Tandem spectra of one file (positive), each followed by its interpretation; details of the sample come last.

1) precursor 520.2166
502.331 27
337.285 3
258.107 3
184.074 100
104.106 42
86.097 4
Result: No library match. Formula candidates: C26H34NO10+ (76% of fragment height). Fragments with one fitting formula: 104.106 C5H14NO+. Possible markers: 104.106 (choline). It comes off at 3.2 min.

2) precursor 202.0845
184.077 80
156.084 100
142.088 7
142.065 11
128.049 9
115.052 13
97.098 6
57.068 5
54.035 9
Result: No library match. No confident formula. Losses from the precursor: C2H4O2 to 142.065. Fragments with one fitting formula: 54.035 C3H4N+. It comes off at 3.2 min.

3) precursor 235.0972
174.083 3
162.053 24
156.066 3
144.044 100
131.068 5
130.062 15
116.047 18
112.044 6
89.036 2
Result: Best ion formula, uncertain: C12H13N2O3+. The selected precursor is its M+2 isotope peak. It comes off at 3.2 min.

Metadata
Preparation in this study: UPLC-QTOF-MS of vinegar, positive mode.
Study design: Metabolites in vinegar were profiled by UPLC-QTOF-MS.
Method: positive mode UPLC-QTOF
Run type: pooled QC
Data set: Analysis of metabolites in vinegar using UPLC-Qtof-MS
Repository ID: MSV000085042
